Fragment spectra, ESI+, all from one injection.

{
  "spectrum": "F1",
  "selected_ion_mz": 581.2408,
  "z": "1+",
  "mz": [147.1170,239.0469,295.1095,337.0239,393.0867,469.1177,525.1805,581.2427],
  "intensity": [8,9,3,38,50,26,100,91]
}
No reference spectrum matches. Formula candidates: C23H42NaO15+ (score 0.57, explains 95%). Top candidate: [M+Na]+ of C23H42O15. Assuming C23H42NaO15+: main product ions: 525.1805 C19H34NaO15+, 469.1177 C15H26NaO15+, 393.0867 C11H21O15+, 337.0239 C7H13O15+, 147.1170 C11H15+. Losses from the precursor: C4H8 to 525.1805. It comes off at 494 s.

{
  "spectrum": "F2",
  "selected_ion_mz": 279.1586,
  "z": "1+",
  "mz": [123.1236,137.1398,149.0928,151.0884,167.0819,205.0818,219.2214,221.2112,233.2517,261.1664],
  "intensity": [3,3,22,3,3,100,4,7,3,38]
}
The ion is C16H23O4+. A better scan would help confirm this. Some main peaks are unassigned, so the spectrum may be mixed. It comes off at 501 s.

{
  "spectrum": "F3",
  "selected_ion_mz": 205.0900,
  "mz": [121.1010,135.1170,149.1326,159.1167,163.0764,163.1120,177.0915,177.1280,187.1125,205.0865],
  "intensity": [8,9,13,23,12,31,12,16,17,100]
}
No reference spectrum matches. No confident formula. Small ions: 159.1167 C12H15+. It comes off at 491 s.

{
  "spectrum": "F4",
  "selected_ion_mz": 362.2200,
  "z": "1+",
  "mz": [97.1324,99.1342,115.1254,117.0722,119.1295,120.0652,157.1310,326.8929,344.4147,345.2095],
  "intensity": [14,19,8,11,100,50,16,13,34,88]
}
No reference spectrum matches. No confident formula. Small ions: 120.0652 C4H10NO3+, 119.1295 C4H15N4+. It comes off at 502 s.

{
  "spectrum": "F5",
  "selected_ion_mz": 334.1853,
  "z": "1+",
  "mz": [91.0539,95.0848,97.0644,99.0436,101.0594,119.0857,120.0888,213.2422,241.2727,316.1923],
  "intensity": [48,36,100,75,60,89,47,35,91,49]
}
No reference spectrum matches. No confident formula. Small ions: 119.0857 C9H11+, 101.0594 C5H9O2+, 97.0644 C6H9O+, 91.0539 C7H7+. It comes off at 499 s.

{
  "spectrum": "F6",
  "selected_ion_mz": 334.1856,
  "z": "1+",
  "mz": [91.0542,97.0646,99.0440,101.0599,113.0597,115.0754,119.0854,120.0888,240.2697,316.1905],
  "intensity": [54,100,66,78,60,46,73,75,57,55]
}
Ion formula probably C15H28NO7+. The call may need more than this one scan. (p = 0.81). It comes off at 508 s.
Peaks: 119.0854 = C9H11+; 115.0754 = C6H11O2+; 113.0597 = C6H9O2+; 101.0599 = C5H9O2+; 99.0440 = C5H7O2+; 97.0646 = C6H9O+; 91.0542 = C7H7+

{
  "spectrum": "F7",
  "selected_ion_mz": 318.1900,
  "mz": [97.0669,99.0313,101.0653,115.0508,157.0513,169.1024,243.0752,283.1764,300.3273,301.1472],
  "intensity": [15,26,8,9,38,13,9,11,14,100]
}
The ion is C15H28NO6+. A better scan would help confirm this. Some main peaks are unassigned, so the spectrum may be mixed. It comes off at 506 s.

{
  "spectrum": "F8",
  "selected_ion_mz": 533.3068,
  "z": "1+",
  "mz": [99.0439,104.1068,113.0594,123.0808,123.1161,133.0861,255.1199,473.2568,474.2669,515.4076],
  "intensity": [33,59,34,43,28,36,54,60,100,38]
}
Ion formula probably C25H45N2O10+. Another ion of the same compound would help confirm this. It comes off at 510 s.

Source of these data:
Source: Homo sapiens
Instrument: LTQ Orbitrap Velos
Sample metadata: extract: chloroform/methanol lipid phase (MPLEx); treatment: mock infection (no virus); time: 48 h; method: lipidomics LC-MS/MS positive mode, LTQ Orbitrap Velos; material: hepatocarcinoma cell line cells
Title: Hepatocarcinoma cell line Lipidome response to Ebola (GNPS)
Tags: omics, lipidomics, Ebola
MassIVE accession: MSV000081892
